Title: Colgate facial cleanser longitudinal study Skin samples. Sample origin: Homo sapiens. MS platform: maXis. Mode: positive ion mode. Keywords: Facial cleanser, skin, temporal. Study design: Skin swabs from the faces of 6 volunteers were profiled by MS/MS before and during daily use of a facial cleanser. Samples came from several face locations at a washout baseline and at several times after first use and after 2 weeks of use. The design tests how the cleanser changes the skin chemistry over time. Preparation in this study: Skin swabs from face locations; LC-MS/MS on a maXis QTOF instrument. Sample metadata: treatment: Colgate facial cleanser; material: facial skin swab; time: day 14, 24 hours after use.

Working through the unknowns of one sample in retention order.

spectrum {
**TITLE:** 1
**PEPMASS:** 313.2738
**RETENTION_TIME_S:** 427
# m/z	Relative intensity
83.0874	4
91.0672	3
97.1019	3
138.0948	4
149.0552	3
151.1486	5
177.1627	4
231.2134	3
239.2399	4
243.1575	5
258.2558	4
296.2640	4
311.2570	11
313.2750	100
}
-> Tentative composition C19H37O3+. This scan alone may not settle the call.

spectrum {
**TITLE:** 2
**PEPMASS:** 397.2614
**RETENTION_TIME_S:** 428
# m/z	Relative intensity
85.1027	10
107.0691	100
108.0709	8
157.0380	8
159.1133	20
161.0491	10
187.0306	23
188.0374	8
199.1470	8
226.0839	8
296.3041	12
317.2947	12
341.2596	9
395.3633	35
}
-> Tentative composition C19H41O6S+. This scan alone may not settle the call.

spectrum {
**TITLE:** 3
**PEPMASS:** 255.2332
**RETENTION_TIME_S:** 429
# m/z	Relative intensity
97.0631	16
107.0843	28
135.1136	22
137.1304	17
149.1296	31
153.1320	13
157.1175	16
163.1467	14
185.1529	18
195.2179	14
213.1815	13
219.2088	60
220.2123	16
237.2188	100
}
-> Peaks explained: 219.2088 C16H27+, 185.1529 C11H21O2+, 107.0843 C8H11+. Ion formula C16H31O2+; adduct and structure open.

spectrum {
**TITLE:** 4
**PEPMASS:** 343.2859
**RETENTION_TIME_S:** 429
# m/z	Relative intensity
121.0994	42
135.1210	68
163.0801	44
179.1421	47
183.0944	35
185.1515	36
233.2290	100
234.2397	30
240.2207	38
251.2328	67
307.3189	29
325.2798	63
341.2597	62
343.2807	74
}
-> Ion formula C20H39O4+; adduct and structure open. This scan alone may not settle the call. Much of the strong signal is not assigned to this ion.

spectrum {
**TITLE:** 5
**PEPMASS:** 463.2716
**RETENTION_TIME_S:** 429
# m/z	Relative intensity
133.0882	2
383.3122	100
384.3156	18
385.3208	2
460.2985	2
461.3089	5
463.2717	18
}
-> Tentatively 2-[2-(2-pentadecoxyethoxy)ethoxy]ethyl hydrogen sulfate, CCCCCCCCCCCCCCCOCCOCCOCCOS(=O)(=O)O or a related isomer (C21H44O7S, [M+Na]+). Likely class: Organic sulfuric acids and derivatives. Estimated probability 0.69.
Chance of each structure for C21H44O7S [M+Na]+: 2-[2-(2-pentadecoxyethoxy)ethoxy]ethyl hydrogen sulfate, CCCCCCCCCCCCCCCOCCOCCOCCOS(=O)(=O)O (0.69) | none of these (0.31)

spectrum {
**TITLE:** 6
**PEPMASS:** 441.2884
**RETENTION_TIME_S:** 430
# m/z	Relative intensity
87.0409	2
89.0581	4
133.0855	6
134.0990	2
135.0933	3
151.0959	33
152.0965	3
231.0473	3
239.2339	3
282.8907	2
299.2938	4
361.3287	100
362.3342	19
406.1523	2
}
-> Peaks explained: 361.3287 C21H45O4+, 151.0959 C6H15O4+, 133.0855 C6H13O3+. Tentatively 2-[2-(2-pentadecoxyethoxy)ethoxy]ethyl hydrogen sulfate, CCCCCCCCCCCCCCCOCCOCCOCCOS(=O)(=O)O or a related isomer (C21H44O7S, [M+H]+). Likely class: Organic sulfuric acids and derivatives. Estimated probability 0.61.
Chance of each structure for C21H44O7S [M+H]+: 2-[2-(2-pentadecoxyethoxy)ethoxy]ethyl hydrogen sulfate, CCCCCCCCCCCCCCCOCCOCCOCCOS(=O)(=O)O (0.61) | none of these (0.39)

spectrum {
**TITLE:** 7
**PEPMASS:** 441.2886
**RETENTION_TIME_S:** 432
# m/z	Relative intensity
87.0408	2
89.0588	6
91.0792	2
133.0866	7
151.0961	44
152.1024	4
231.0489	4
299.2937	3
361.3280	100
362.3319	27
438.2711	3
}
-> Main product ions: 361.3280 C21H45O4+, 151.0961 C6H15O4+, 133.0866 C6H13O3+. Tentatively 2-[2-(2-pentadecoxyethoxy)ethoxy]ethyl hydrogen sulfate, CCCCCCCCCCCCCCCOCCOCCOCCOS(=O)(=O)O or a related isomer (C21H44O7S, [M+H]+). Likely class: Organic sulfuric acids and derivatives. Estimated probability 0.63.
Chance of each structure for C21H44O7S [M+H]+: 2-[2-(2-pentadecoxyethoxy)ethoxy]ethyl hydrogen sulfate, CCCCCCCCCCCCCCCOCCOCCOCCOS(=O)(=O)O (0.63) | none of these (0.37)

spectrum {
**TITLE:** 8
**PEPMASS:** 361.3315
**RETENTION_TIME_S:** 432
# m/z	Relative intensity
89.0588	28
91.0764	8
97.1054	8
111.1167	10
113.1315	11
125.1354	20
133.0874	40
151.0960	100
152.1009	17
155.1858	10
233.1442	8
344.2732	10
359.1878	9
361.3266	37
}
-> C21H45O4+; most likely C21H44O4 as [M+H]+. No structure assigned. This scan alone may not settle the call. Estimated probability 0.83.
Chance of each structure for C21H44O4 [M+H]+: 2-[2-(2-pentadecoxyethoxy)ethoxy]ethanol, CCCCCCCCCCCCCCCOCCOCCOCCO (0.35) | none of these (0.65)

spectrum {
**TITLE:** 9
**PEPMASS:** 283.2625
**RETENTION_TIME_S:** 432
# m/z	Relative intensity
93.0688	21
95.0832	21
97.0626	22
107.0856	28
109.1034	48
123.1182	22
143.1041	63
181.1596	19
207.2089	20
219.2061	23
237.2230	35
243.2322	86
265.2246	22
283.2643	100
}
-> Fragments: 243.2322 C15H31O2+, 107.0856 C8H11+. C18H35O2+; most likely C18H34O2 as [M+H]+. No structure assigned.

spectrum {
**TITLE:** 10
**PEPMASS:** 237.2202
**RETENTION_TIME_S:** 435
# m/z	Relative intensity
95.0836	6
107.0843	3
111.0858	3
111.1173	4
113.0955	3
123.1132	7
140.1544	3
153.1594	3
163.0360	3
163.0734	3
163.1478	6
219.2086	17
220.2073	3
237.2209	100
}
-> Mass differences fit H2O to 219.2086. Assigned ions: 219.2086 C16H27+, 163.1478 C12H19+. C16H29O+; most likely C16H28O as [M+H]+. No structure assigned.

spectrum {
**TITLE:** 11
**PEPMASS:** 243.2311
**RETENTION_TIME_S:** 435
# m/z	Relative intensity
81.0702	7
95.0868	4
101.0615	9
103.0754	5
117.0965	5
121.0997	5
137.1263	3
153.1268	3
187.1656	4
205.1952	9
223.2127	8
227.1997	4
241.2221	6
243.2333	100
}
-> Peaks explained: 121.0997 C9H13+, 103.0754 C5H11O2+, 81.0702 C6H9+. C15H31O2+; most likely C15H30O2 as [M+H]+. No structure assigned.

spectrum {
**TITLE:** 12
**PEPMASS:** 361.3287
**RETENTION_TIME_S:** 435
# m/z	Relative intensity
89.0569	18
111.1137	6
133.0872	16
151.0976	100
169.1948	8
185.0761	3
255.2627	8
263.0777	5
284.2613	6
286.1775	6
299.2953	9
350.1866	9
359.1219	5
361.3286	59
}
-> Tentative composition C21H45O4+. This scan alone may not settle the call.

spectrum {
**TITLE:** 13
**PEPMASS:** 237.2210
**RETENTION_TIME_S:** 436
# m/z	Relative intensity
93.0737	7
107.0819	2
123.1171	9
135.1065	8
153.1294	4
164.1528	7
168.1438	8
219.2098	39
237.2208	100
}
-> Mass differences fit H2O to 219.2098. Main product ions: 219.2098 C16H27+, 123.1171 C9H15+. Tentative composition C16H29O+. Estimated probability 0.89.
Chance of each structure for C16H28O [M+H]+: 3-(4-cyclohexylbutyl)-7-oxabicyclo[4.1.0]heptane, C1CCC(CCCCC2CCC3OC3C2)CC1 (0.15) | 17-oxabicyclo[10.4.1]heptadec-1(16)-ene, C1=C2CCCCCCCCCCC(CCC1)O2 (0.07) | C=C1C(C)CCC(C)(C)C2CC(C)(O)CCC12 (0.06) | none of these (0.72)

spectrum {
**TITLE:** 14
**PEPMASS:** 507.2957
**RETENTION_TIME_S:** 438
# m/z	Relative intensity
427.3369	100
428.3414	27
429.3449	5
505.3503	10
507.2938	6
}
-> Mass differences fit SO3 to 427.3369. Tentatively CCCCCCCCCCCCCCCOCCOCCOCCOCCOS(=O)(=O)O or a related isomer (C23H48O8S, [M+Na]+). Likely class: Organic sulfuric acids and derivatives. Estimated probability 0.68.
Chance of each structure for C23H48O8S [M+Na]+: CCCCCCCCCCCCCCCOCCOCCOCCOCCOS(=O)(=O)O (0.68) | none of these (0.32)

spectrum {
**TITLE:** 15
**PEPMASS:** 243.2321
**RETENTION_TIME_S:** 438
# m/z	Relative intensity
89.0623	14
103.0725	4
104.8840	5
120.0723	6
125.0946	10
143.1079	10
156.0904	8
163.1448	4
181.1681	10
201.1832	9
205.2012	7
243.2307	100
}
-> Assigned ions: 201.1832 C12H25O2+, 125.0946 C8H13O+. C15H31O2+; most likely C15H30O2 as [M+H]+. No structure assigned.

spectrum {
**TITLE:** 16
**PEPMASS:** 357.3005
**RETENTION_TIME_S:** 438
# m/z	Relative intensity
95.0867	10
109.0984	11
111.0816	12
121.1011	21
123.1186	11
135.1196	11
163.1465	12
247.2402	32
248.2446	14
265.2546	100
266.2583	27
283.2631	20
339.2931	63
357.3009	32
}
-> Ion formula C21H41O4+; adduct and structure open. This scan alone may not settle the call.

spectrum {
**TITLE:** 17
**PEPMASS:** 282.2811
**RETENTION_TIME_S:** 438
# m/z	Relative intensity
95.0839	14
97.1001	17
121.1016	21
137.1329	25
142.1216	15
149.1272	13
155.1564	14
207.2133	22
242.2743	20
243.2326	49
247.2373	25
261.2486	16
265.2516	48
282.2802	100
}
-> Ion formula C18H36NO+; adduct and structure open. This scan alone may not settle the call.

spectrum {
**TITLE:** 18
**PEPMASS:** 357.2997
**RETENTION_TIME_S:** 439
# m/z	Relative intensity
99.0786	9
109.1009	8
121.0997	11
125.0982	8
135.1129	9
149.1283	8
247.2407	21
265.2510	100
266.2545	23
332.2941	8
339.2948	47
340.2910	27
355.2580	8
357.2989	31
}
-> A weak lead: MG 18:1, C21H40O4, [M+H]+. This scan alone may not settle the call. Estimated probability 0.54.

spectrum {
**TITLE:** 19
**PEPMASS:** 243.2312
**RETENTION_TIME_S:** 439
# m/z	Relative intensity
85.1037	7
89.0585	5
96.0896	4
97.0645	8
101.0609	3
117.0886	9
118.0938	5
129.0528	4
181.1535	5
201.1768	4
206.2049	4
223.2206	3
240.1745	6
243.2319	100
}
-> Peaks explained: 101.0609 C5H9O2+, 97.0645 C6H9O+. C15H31O2+; most likely C15H30O2 as [M+H]+. No structure assigned.

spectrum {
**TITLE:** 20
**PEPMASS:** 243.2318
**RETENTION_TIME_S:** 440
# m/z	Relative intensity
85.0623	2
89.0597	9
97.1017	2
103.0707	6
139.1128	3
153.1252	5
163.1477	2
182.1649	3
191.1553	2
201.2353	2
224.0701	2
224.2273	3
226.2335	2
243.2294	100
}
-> Fragments: 163.1477 C12H19+, 97.1017 C7H13+. C15H31O2+; most likely C15H30O2 as [M+H]+. No structure assigned.

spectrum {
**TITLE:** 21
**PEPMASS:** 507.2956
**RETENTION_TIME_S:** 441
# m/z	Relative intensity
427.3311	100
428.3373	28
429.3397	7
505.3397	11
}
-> Tentative composition C23H48NaO8S+. This scan alone may not settle the call. Much of the strong signal is not assigned to this ion.

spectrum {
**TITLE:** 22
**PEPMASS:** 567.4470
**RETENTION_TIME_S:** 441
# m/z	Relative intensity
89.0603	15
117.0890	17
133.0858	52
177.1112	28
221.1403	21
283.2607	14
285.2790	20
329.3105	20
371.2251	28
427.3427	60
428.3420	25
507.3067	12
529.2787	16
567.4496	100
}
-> Peaks explained: 177.1112 C8H17O4+, 133.0858 C6H13O3+. C30H63O9+; most likely C30H62O9 as [M+H]+. No structure assigned.

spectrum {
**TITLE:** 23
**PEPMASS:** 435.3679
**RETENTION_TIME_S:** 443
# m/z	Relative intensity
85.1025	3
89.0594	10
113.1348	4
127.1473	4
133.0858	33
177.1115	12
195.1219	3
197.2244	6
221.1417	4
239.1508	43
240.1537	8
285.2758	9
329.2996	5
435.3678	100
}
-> Ion formula C24H51O6+; adduct and structure open. This scan alone may not settle the call.

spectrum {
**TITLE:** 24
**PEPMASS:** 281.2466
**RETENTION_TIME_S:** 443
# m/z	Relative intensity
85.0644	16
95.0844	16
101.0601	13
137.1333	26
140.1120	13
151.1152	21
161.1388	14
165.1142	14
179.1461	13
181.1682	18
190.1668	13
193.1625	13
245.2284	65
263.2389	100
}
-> Ion formula C18H33O2+; adduct and structure open. This scan alone may not settle the call.

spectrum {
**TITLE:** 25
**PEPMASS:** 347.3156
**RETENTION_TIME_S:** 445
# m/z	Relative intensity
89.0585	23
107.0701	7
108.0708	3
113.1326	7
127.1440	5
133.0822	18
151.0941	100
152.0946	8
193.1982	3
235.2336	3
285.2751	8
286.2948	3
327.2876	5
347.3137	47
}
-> Ion formula C20H43O4+; adduct and structure open. This scan alone may not settle the call. Much of the strong signal is not assigned to this ion.

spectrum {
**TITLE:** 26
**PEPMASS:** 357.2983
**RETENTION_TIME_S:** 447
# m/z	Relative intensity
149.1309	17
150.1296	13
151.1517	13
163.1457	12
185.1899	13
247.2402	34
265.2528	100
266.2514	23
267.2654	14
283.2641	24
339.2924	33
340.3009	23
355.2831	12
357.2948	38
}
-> A weak lead: MG 18:1, C21H40O4, [M+H]+. Estimated probability 0.58.

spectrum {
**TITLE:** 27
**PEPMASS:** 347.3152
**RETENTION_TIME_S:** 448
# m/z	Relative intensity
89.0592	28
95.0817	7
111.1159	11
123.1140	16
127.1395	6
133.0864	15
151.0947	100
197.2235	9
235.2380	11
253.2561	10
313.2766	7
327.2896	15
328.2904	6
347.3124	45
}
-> Ion formula C20H43O4+; adduct and structure open. This scan alone may not settle the call. Much of the strong signal is not assigned to this ion.

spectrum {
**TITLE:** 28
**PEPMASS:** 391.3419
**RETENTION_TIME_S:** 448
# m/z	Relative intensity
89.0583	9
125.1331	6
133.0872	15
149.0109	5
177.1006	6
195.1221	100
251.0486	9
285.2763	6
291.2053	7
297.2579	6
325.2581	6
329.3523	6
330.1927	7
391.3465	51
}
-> Low-mass fragments fit 125.1331 C9H17+, 89.0583 C4H9O2+. Candidate ion formulas, none certain: C22H47O5+ (score 0.28, explains 37%). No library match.

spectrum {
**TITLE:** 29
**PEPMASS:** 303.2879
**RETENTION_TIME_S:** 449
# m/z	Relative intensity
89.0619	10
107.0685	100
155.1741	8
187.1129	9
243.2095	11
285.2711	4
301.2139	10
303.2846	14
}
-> Ion formula C18H39O3+; adduct and structure open. This scan alone may not settle the call. Much of the strong signal is not assigned to this ion.
